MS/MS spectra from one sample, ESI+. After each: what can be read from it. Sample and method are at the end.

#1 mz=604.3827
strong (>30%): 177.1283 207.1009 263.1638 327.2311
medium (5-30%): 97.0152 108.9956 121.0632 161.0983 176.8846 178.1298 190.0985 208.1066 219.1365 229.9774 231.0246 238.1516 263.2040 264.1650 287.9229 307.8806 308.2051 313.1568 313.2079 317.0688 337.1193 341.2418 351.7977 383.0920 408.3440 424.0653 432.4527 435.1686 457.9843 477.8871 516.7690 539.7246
Tentatively Cc1cc(CCC(=O)OCCOCCOCCOC(=O)CCc2cc(C)c(O)c(C(C)(C)C)c2)cc(C(C)(C)C)c1O (C34H50O8, [M+NH4]+). Confidence 0.52. Elutes at 630 s.
Possible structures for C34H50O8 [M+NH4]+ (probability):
Cc1cc(CCC(=O)OCCOCCOCCOC(=O)CCc2cc(C)c(O)c(C(C)(C)C)c2)cc(C(C)(C)C)c1O: 52%
none of these: 48%

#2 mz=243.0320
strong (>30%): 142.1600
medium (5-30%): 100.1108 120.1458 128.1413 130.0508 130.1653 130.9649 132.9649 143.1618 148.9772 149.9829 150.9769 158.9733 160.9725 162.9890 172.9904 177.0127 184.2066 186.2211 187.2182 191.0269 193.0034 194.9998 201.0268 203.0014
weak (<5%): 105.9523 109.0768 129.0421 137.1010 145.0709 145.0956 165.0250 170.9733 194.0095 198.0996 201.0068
No formula scored well. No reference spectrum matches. Elutes at 976 s.

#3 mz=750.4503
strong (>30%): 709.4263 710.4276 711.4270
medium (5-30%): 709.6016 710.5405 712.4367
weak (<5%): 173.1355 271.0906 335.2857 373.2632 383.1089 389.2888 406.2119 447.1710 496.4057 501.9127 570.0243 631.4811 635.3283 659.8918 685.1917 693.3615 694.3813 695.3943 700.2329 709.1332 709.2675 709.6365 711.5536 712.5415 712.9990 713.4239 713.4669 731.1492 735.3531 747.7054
Ranked ion formulas (unconfirmed): C37H69NO12P+ 0.11. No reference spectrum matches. Elutes at 927 s.

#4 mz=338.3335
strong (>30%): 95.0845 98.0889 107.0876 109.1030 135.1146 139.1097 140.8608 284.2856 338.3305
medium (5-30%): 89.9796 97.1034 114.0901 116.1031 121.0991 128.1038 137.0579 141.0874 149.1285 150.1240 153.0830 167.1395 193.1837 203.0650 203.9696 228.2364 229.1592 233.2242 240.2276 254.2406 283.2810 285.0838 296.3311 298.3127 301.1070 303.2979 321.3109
Precursor loses H2O + NH3 to 303.2979. No formula scored well. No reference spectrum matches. Elutes at 790 s.

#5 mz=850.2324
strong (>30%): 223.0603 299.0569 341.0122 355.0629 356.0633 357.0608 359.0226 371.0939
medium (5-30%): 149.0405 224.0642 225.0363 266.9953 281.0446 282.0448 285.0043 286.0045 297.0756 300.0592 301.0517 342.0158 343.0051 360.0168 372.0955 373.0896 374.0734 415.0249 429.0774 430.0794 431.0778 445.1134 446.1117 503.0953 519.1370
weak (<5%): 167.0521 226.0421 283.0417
Likely siloxane background ion. Confidence 0.95. Elutes at 831 s.

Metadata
MS platform: maXis
Study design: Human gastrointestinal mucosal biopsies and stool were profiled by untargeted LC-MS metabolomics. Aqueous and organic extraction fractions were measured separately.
Sample metadata: method: aqueous extract, maXis; run type: blank
Data set: Human dataset
Repository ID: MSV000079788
